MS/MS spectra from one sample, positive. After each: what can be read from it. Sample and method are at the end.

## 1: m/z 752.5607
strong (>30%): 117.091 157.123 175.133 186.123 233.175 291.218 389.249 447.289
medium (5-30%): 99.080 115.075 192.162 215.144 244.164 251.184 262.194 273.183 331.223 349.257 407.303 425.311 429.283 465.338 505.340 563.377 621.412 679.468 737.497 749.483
Best ion formula, uncertain: C43H79NO7P+. A better scan would help confirm this. tR 9.5 min.
Assigned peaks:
99.080 = C6H11O+
115.075 = C6H11O2+
117.091 = C6H13O2+
157.123 = C9H17O2+
175.133 = C9H19O3+
233.175 = C12H25O4+
273.183 = C18H25O2+
291.218 = C18H29NO2+•
407.303 = C24H41NO4+•
447.289 = C26H42NO3P+•
505.340 = C30H50O4P+
621.412 = C35H60NO6P+•
679.468 = C39H68O7P+ (loss of C4H11N)

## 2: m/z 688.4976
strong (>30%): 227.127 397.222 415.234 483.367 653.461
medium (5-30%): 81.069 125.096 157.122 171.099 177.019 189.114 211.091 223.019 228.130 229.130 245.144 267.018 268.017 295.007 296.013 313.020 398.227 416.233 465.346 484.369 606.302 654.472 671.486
The ion is C37H70NO10+. tR 9.6 min.

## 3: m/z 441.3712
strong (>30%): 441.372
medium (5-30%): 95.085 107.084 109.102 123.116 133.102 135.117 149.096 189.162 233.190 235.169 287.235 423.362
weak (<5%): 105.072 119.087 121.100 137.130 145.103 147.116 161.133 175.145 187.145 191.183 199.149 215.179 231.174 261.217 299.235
[M+H]+ of C30H48O2; best candidate, uncertain: 11-oxo-alpha-amyrin, CC1CCC2(C)CCC3(C)C(=CC(=O)C4C5(C)CCC(O)C(C)(C)C5CCC43C)C2C1C. tR 9.5 min.
Assigned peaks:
95.085 = C7H11+
107.084 = C8H11+
121.100 = C9H13+
123.116 = C9H15+
133.102 = C10H13+
135.117 = C10H15+
147.116 = C11H15+
149.096 = C10H13O+
161.133 = C12H17+
215.179 = C16H23+
231.174 = C16H23O+
233.190 = C16H25O+
235.169 = C15H23O2+
287.235 = C20H31O+
299.235 = C21H31O+
423.362 = C30H47O+ (loss of H2O)
441.372 = C30H49O2+ precursor
Ranked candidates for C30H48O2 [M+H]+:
11-oxo-alpha-amyrin, CC1CCC2(C)CCC3(C)C(=CC(=O)C4C5(C)CCC(O)C(C)(C)C5CCC43C)C2C1C: 70%
11-oxo-beta-amyrin, CC1(C)CCC2(C)CCC3(C)C(=CC(=O)C4C5(C)CCC(O)C(C)(C)C5CCC43C)C2C1: 16%
other: 14%

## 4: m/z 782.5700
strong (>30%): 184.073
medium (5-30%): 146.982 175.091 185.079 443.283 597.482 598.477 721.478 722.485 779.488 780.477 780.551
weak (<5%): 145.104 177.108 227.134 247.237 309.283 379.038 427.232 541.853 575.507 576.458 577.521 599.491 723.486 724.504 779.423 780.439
Ion C44H81NO8P+, likely [M+H]+ of C44H80NO8P; structure open. A better scan would help confirm this. tR 9.6 min.
Assigned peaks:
184.073 = C5H15NO4P+
597.482 = C32H70O7P+
598.477 = C31H69NO7P+

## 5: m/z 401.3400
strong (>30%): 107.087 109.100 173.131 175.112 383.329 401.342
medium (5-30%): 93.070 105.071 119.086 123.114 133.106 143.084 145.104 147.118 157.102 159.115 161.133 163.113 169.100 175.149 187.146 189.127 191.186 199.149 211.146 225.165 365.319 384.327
The ion is C27H45O2+. tR 9.5 min.

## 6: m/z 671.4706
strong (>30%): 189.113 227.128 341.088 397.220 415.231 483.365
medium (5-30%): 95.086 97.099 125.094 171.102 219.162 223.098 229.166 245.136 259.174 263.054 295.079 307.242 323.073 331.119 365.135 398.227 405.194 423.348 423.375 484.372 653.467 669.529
Best ion formula, uncertain: C37H67O10+. tR 9.6 min.
Assigned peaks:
95.086 = C7H11+
171.102 = C9H15O3+
227.128 = C12H19O4+
263.054 = C13H11O6+
295.079 = C14H15O7+
307.242 = C23H31+
397.220 = C21H33O7+
398.227 = C21H34O7+•
415.231 = C21H35O8+
483.365 = C28H51O6+

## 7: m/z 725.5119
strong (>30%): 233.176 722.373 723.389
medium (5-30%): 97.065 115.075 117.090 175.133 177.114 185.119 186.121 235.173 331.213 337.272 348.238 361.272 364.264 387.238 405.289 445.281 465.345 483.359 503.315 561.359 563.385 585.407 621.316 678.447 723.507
Low-mass fragments fit 115.075 C6H11O2+, 97.065 C6H9O+. tR 9.4 min.

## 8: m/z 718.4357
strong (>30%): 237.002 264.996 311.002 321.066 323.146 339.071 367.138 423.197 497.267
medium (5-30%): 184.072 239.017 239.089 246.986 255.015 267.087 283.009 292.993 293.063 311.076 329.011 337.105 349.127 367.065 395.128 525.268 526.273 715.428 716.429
Not annotated. tR 9.6 min.

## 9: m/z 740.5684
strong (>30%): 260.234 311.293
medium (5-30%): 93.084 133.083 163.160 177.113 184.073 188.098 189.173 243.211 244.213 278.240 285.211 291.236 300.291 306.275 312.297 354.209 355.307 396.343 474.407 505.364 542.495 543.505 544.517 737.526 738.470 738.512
Best ion formula, uncertain: C42H78NO9+. A better scan would help confirm this. tR 9.4 min.
Assigned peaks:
184.073 = C9H12O4+•
243.211 = C18H27+
311.293 = C20H39O2+

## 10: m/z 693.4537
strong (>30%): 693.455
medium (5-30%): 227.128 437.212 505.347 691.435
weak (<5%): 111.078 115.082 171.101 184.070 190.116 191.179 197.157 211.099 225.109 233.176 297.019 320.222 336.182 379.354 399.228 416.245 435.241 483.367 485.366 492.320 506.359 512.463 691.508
Best ion formula, uncertain: C37H66NaO10+. tR 9.6 min.
Assigned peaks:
111.078 = C5H12NaO+
171.101 = C9H15O3+
191.179 = C14H23+
225.109 = C10H18NaO4+
227.128 = C12H19O4+
379.354 = C23H48NaO2+
437.212 = C21H34NaO8+
483.367 = C28H51O6+
505.347 = C28H50NaO6+
506.359 = C30H50O6+•
693.455 = C37H66NaO10+ precursor

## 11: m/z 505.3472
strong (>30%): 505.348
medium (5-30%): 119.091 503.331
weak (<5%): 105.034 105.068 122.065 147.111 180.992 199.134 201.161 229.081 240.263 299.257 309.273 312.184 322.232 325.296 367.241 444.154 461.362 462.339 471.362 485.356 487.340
Best ion formula, uncertain: C28H50NaO6+. A better scan would help confirm this. tR 9.4 min.

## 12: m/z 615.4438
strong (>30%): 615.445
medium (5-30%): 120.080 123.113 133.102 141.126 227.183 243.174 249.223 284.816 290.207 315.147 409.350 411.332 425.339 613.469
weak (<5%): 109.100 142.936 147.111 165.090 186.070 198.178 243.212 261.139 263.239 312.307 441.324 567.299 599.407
Low-mass fragments fit 120.080 C8H10N+, 109.100 C8H13+. tR 9.5 min.

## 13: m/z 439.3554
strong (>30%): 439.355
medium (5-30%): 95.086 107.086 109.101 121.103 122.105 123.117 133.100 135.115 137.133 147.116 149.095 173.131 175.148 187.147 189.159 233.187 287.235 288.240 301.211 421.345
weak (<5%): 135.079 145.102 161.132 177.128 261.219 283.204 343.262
The ion is C30H47O2+. tR 9.6 min.
Assigned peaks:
95.086 = C7H11+
107.086 = C8H11+
109.101 = C8H13+
123.117 = C9H15+
133.100 = C10H13+
137.133 = C10H17+
147.116 = C11H15+
161.132 = C12H17+
173.131 = C13H17+
175.148 = C13H19+
177.128 = C12H17O+
187.147 = C14H19+
283.204 = C20H27O+
287.235 = C20H31O+
343.262 = C23H35O2+ (loss of C7H12)
421.345 = C30H45O+ (loss of H2O)
439.355 = C30H47O2+ precursor

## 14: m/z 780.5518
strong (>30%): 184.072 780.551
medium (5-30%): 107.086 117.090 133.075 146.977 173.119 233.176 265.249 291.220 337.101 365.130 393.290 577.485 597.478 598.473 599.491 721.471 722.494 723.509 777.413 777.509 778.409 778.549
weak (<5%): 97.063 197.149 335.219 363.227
Likely the lipid PC 36:5 (C44H78NO8P, [M+H]+). tR 9.6 min.
Assigned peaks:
117.090 = C6H13O2+
184.072 = C5H15NO4P+
363.227 = C18H36O5P+
780.551 = C44H79NO8P+ precursor

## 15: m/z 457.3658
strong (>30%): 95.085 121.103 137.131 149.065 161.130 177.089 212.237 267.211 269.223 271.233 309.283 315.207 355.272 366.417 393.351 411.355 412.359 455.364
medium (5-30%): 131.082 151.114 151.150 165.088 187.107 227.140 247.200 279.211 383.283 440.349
The ion is C30H49O3+. Much of the strong signal is not assigned to this ion. tR 9.5 min.

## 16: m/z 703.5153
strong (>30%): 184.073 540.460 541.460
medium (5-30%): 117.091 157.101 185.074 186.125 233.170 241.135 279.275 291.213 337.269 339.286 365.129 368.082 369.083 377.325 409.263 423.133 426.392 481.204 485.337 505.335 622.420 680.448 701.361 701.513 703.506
Low-mass fragments fit 157.101 C12H13+, 117.091 C6H13O2+. tR 9.4 min.

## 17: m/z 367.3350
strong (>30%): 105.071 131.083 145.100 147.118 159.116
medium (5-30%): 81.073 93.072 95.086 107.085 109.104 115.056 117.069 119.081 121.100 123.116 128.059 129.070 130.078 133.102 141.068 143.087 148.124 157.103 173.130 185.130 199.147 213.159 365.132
The ion is C27H43+. tR 9.3 min.

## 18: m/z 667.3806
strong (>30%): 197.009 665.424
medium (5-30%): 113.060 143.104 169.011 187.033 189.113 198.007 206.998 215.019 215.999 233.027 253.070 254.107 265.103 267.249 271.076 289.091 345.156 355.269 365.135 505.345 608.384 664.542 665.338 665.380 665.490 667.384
Best ion formula, uncertain: C37H56NaO9+. tR 9.3 min.

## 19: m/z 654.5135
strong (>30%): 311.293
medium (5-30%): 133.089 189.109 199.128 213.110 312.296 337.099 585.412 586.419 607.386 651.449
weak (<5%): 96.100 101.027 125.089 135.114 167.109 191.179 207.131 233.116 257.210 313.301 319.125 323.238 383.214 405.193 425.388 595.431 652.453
Ion C34H72NO10+, likely [M+NH4]+ of C34H68O10; structure open. tR 9.5 min.
Assigned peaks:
311.293 = C20H39O2+
Ranked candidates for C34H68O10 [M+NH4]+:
CCCCCCCCCCCCCCCCCC(=O)OCCOCCOCCOCCOCCOCCOCCOCCO: 38%
CC(C)CCCCCCCCCCCCCCC(=O)OCCOCCOCCOCCOCCOCCOCCOCCO: 4%
other: 58%

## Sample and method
Sample origin: Homo sapiens
Instrument: maXis
Study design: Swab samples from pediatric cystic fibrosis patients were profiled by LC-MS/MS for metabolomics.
Clinical group: pediatric cystic fibrosis
Method: maXis LC-MS/MS
Title: Pediatric CF samples
